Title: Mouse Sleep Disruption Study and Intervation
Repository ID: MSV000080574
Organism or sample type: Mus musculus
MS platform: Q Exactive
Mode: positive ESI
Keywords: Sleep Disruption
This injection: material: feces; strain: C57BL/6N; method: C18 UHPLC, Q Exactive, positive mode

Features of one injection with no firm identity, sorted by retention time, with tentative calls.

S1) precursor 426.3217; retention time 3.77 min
81.0701[7] (C6H9+) / 95.0855[6] (C7H11+) / 96.0443[7] / 105.0698[5] (C8H9+) / 107.0855[9] (C8H11+) / 109.1010[5] (C8H13+) / 119.0856[6] (C9H11+) / 121.1011[6] (C9H13+) / 133.1011[9] (C10H13+) / 145.0285[8] (C9H5O2+) / 145.1011[6] (C11H13+) / 147.0440[13] (C9H7O2+) / 147.1167[11] (C11H15+) / 159.1168[9] (C12H15+) / 161.1326[9] (C12H17+) / 177.0545[22] (C10H9O3+) / 207.1383[7] (C13H19O2+) / 211.1480[8] (C16H19+) / 213.1635[6] (C16H21+) / 231.1742[6] (C16H23O+) / 247.1686[12] / 259.1682[5] / 261.1846[13] / 337.2534[5] (C24H33O+ (H11NO4 lost)) / 355.2632[55] (C24H35O2+ (H9NO3 lost)) / 356.2666[17] / 373.2737[100] (C24H37O3+ (2 H2O + NH3 lost)) / 374.2771[32].
Annotation?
[M+NH4]+ of C24H40O5; probably cholic acid, CC(CCC(=O)O)C1CCC2C3C(O)CC4CC(O)CCC4(C)C3CC(O)C12C or a near isomer.
Structure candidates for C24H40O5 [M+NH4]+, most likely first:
cholic acid, CC(CCC(=O)O)C1CCC2C3C(O)CC4CC(O)CCC4(C)C3CC(O)C12C, p=0.35
Muricholic acid, CC(CCC(=O)O)C1CCC2C3C(O)C(O)C4CC(O)CCC4(C)C3CCC12C, p=0.16
1,3,12-Trihydroxycholan-24-oic acid, CC(CCC(=O)O)C1CCC2C3CCC4CC(O)CC(O)C4(C)C3CC(O)C12C, p=0.05
avicholic acid, CC(CCC(=O)O)C1C(O)CC2C3C(O)CC4CC(O)CCC4(C)C3CCC21C, p=0.04
6a,12a-Dihydroxylithocholic acid, CC(CCC(=O)O)C1CCC2C3CC(O)C4CC(O)CCC4(C)C3CC(O)C12C, p=0.04
not listed, p=0.36

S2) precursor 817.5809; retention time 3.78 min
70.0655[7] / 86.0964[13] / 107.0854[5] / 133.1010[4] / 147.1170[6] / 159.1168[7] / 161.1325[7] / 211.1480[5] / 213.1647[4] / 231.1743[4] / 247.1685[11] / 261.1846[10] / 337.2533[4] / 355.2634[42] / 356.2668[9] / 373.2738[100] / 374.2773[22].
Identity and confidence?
Fragments with one fitting formula: 161.1325 C12H17+, 159.1168 C12H15+, 147.1170 C11H15+, 107.0854 C8H11+, 86.0964 C5H12N+, 70.0655 C4H8N+.

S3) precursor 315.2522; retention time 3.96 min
55.0547[7] (C4H7+) / 57.0703[8] (C4H9+) / 67.0546[48] (C5H7+) / 69.0702[13] (C5H9+) / 71.0858[10] (C5H11+) / 81.0700[75] (C6H9+) / 83.0855[10] (C6H11+) / 85.1012[20] (C6H13+) / 93.0698[17] (C7H9+) / 95.0855[71] (C7H11+) / 97.1011[12] (C7H13+) / 99.0803[7] (C6H11O+) / 105.0334[8] (C7H5O+) / 107.0854[12] (C8H11+) / 109.1011[30] (C8H13+) / 113.0960[30] (C7H13O+) / 121.1010[16] (C9H13+) / 123.1167[25] (C9H15+) / 131.0854[7] (C10H11+) / 133.1009[17] (C10H13+) / 135.1167[13] (C10H15+) / 137.1323[20] (C10H17+) / 147.1167[12] (C11H15+) / 149.0597[54] / 149.0959[7] (C10H13O+) / 149.1324[24] (C11H17+) / 159.1168[10] (C12H15+) / 167.1429[8] (C11H19O+) / 173.1323[12] (C13H17+) / 177.1266[8] / 195.1382[11] / 243.2108[12] (C18H27+ (H8O4 lost)) / 261.2209[17] (C18H29O+ (3 H2O lost)) / 279.2311[100] (C18H31O2+ (2 H2O lost)) / 280.2347[25] / 297.2397[8].
Identity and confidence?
A weak lead: FA 18:1;O2, C18H34O4, [M+H]+.

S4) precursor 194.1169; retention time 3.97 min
58.0656[8] (C3H8N+) / 135.0439[28] (C8H7O2+ (C3H9N lost)) / 145.0283[4] / 152.1069[100] (C9H14NO+ (C2H2O lost)) / 153.1104[11] / 177.0544[8] / 180.1017[71] (C10H14NO2+ (CH2 lost)) / 181.1052[9] / 194.1173[91] (C11H16NO2+ precursor).
Annotation?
Best ion formula, uncertain: C11H16NO2+.

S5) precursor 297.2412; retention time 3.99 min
55.0547[10] (C4H7+) / 57.0703[12] (C4H9+) / 67.0545[53] (C5H7+) / 69.0701[23] (C5H9+) / 71.0857[17] (C5H11+) / 81.0700[93] (C6H9+) / 83.0856[16] (C6H11+) / 85.1012[41] (C6H13+) / 91.0542[11] (C7H7+) / 93.0699[26] (C7H9+) / 95.0854[85] (C7H11+) / 97.0649[10] (C6H9O+) / 97.1011[16] (C7H13+) / 99.0805[17] (C6H11O+) / 105.0699[11] (C8H9+) / 107.0854[22] (C8H11+) / 109.1011[44] (C8H13+) / 113.0960[49] (C7H13O+) / 121.1010[32] (C9H13+) / 123.1166[29] (C9H15+) / 133.1010[27] (C10H13+) / 135.1167[21] (C10H15+) / 137.1322[20] (C10H17+) / 139.1117[12] (C9H15O+) / 147.1169[18] (C11H15+) / 149.1324[28] (C11H17+) / 151.1114[13] (C10H15O+) / 167.1431[13] (C11H19O+) / 173.1326[14] / 232.9282[36] / 243.2104[15] (C18H27+ (3 H2O lost)) / 250.9387[14] / 261.2207[32] (C18H29O+ (2 H2O lost)) / 279.2310[100] (C18H31O2+ (H2O lost)) / 280.2349[22] / 297.2415[10] (C18H33O3+ precursor).
Annotation?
The ion is C18H33O3+. This scan alone may not settle the call.

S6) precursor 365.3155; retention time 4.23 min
67.0546[5] (C5H7+) / 69.0701[5] (C5H9+) / 70.0654[35] (C4H8N+) / 72.0810[100] (C4H10N+) / 73.0842[4] / 79.0542[4] (C6H7+) / 81.0700[5] (C6H9+) / 89.1073[7] (C4H13N2+) / 91.0541[8] (C7H7+) / 93.0697[6] (C7H9+) / 95.0857[6] (C7H11+) / 105.0698[11] (C8H9+) / 107.0855[5] (C8H11+) / 119.0855[10] (C9H11+) / 121.1011[5] (C9H13+) / 126.0524[11] / 126.0911[6] (C7H12NO+) / 133.1012[7] (C10H13+) / 138.1276[7] (C9H16N+) / 147.1170[6] (C11H15+) / 157.1013[5] (C12H13+) / 161.1330[5] (C12H17+) / 171.1168[4] (C13H15+) / 175.1478[9] (C13H19+) / 217.1947[9] (C16H25+) / 240.2319[8] (C15H30NO+) / 241.1950[5] / 246.2215[5] (C17H28N+) / 259.2049[8] / 262.2137[8] / 307.2712[9] / 330.2785[56] (C22H36NO+ (H2O + NH3 lost)) / 331.2817[17] / 347.3056[71] (C22H39N2O+ (H2O lost)) / 348.3093[20].
Best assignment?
A weak lead: FA 18:3;O amide of putrescine, C22H40N2O2, [M+H]+.

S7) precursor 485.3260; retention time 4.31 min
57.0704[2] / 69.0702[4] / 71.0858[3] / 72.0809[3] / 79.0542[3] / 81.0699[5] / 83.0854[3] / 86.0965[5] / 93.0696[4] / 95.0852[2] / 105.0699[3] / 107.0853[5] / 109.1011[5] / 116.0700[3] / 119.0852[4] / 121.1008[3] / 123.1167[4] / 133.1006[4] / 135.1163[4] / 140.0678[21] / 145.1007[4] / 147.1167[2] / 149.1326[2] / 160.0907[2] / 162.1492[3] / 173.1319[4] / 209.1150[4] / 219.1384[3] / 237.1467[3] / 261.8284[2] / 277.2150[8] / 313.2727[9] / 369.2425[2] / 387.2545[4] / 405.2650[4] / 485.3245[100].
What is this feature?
Fragments with one fitting formula: 162.1492 C8H20NO2+, 149.1326 C11H17+, 147.1167 C11H15+, 123.1167 C9H15+, 121.1008 C9H13+, 119.0852 C9H11+, 116.0700 C5H10NO2+, 109.1011 C8H13+, 107.0853 C8H11+, 105.0699 C8H9+, 95.0852 C7H11+, 93.0696 C7H9+, 86.0965 C5H12N+, 83.0854 C6H11+, 81.0699 C6H9+, 79.0542 C6H7+, 72.0809 C4H10N+, 71.0858 C5H11+, 69.0702 C5H9+, 57.0704 C4H9+.

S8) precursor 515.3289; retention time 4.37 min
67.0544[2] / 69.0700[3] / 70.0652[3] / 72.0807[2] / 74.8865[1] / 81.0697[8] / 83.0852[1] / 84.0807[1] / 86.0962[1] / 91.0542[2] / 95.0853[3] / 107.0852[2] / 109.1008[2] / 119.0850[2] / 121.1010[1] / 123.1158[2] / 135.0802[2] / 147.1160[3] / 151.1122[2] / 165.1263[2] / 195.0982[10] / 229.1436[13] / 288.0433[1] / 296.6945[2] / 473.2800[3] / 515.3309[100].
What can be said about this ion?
Precursor loses C3H6 to 473.2800. Fragments with one fitting formula: 121.1010 C9H13+, 109.1008 C8H13+, 107.0852 C8H11+, 95.0853 C7H11+, 91.0542 C7H7+, 86.0962 C5H12N+, 84.0807 C5H10N+, 83.0852 C6H11+, 81.0697 C6H9+, 72.0807 C4H10N+, 70.0652 C4H8N+, 69.0700 C5H9+, 67.0544 C5H7+.

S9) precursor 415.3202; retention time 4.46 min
81.0699[13] (C6H9+) / 93.0698[8] (C7H9+) / 95.0855[16] (C7H11+) / 97.1010[4] (C7H13+) / 105.0696[6] (C8H9+) / 107.0855[10] (C8H11+) / 109.1011[12] (C8H13+) / 118.0861[100] / 119.0855[9] (C9H11+) / 121.1012[9] (C9H13+) / 123.1165[5] (C9H15+) / 133.1009[7] (C10H13+) / 135.1166[11] (C10H15+) / 145.1008[9] (C11H13+) / 147.1166[11] (C11H15+) / 149.1322[5] (C11H17+) / 159.1165[8] (C12H15+) / 161.1320[11] (C12H17+) / 173.1321[5] (C13H17+) / 175.1480[6] (C13H19+) / 199.1477[4] (C15H19+) / 201.1635[6] (C15H21+) / 213.1637[6] (C16H21+) / 215.1796[5] (C16H23+) / 241.1942[4] (C18H25+) / 255.2105[8] (C19H27+) / 351.1469[6] / 357.2780[9] (C24H37O2+ (C3H6O lost)) / 397.3096[29] (C27H41O2+ (H2O lost)) / 398.3147[9] / 415.3207[15] (C27H43O3+ precursor).
Annotation?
The ion is C27H43O3+. This scan alone may not settle the call.
Structure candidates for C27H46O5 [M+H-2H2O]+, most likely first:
CC(C)OC(=O)CCC(C)C1CCC2C3C(O)C(O)C4CC(O)CCC4(C)C3CCC12C, p=0.12
CC(C)OC(=O)CCC(C)C1CCC2C3C(O)CC4CC(O)CCC4(C)C3CC(O)C12C, p=0.03
not listed, p=0.85

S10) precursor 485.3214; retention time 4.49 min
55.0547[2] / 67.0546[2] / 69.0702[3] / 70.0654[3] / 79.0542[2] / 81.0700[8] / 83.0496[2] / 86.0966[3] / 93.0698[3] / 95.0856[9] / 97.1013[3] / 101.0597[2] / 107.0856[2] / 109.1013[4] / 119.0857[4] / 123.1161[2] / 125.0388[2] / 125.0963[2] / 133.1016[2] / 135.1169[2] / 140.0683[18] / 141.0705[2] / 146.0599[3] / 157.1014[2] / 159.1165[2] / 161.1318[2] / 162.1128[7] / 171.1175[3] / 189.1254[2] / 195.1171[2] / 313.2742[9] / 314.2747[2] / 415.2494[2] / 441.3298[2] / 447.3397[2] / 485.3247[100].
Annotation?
Precursor loses CO2 to 441.3298. Fragments with one fitting formula: 171.1175 C13H15+, 159.1165 C12H15+, 157.1014 C12H13+, 135.1169 C10H15+, 133.1016 C10H13+, 119.0857 C9H11+, 109.1013 C8H13+, 107.0856 C8H11+, 97.1013 C7H13+, 95.0856 C7H11+, 93.0698 C7H9+, 86.0966 C5H12N+, 81.0700 C6H9+, 79.0542 C6H7+, 70.0654 C4H8N+, 69.0702 C5H9+, 67.0546 C5H7+, 55.0547 C4H7+.

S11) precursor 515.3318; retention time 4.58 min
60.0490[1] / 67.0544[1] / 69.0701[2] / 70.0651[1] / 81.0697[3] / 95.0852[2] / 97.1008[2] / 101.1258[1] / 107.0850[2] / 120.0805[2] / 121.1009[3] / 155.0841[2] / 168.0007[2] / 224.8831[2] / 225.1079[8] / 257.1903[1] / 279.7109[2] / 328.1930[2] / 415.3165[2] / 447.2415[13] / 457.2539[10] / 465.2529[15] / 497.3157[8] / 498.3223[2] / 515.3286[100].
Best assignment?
Fragments with one fitting formula: 121.1009 C9H13+, 97.1008 C7H13+, 95.0852 C7H11+, 81.0697 C6H9+, 70.0651 C4H8N+, 69.0701 C5H9+, 67.0544 C5H7+.

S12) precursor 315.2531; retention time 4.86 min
55.0546[12] (C4H7+) / 67.0546[58] (C5H7+) / 69.0702[21] (C5H9+) / 71.0858[20] (C5H11+) / 79.0544[13] (C6H7+) / 81.0700[84] (C6H9+) / 83.0856[19] (C6H11+) / 85.0648[9] (C5H9O+) / 85.1013[26] (C6H13+) / 91.0542[9] (C7H7+) / 93.0698[19] (C7H9+) / 95.0855[88] (C7H11+) / 97.1012[17] (C7H13+) / 99.0803[22] (C6H11O+) / 105.0335[14] (C7H5O+) / 107.0854[20] (C8H11+) / 109.1012[43] (C8H13+) / 113.0961[28] (C7H13O+) / 121.1010[26] (C9H13+) / 123.1168[29] (C9H15+) / 131.0853[10] (C10H11+) / 133.1010[19] (C10H13+) / 135.1165[22] (C10H15+) / 137.1323[16] (C10H17+) / 139.1116[11] (C9H15O+) / 147.1169[23] (C11H15+) / 149.0597[96] / 149.1323[19] (C11H17+) / 161.1322[10] (C12H17+) / 163.1480[9] (C12H19+) / 165.1275[9] (C11H17O+) / 173.1323[11] (C13H17+) / 243.2109[12] (C18H27+ (H8O4 lost)) / 261.2209[23] (C18H29O+ (3 H2O lost)) / 279.2313[100] (C18H31O2+ (2 H2O lost)) / 280.2346[23].
Best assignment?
A weak lead: FA 18:1;O2, C18H34O4, [M+H]+.

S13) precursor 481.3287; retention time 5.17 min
67.0546[1] (C5H7+) / 69.0703[1] (C5H9+) / 81.0700[2] (C6H9+) / 83.0859[1] (C6H11+) / 86.0966[1] / 93.0700[1] (C7H9+) / 95.0855[2] (C7H11+) / 107.0854[1] (C8H11+) / 109.1012[1] (C8H13+) / 121.1011[1] (C9H13+) / 135.1167[1] (C10H15+) / 149.0958[2] (C10H13O+) / 191.1039[1] (C10H16NaO2+) / 210.1226[1] / 311.1979[1] / 313.2130[6] (C19H30NaO2+) / 314.2162[2] / 327.1935[1] / 333.2395[11] / 341.2082[7] / 342.2114[1] / 397.2713[10] / 398.2747[3] / 463.2732[1] / 463.3226[1] / 481.3295[100] (C29H46NaO4+ precursor).
Identity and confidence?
Best ion formula, uncertain: C29H46NaO4+. Another ion of the same compound would help confirm this.
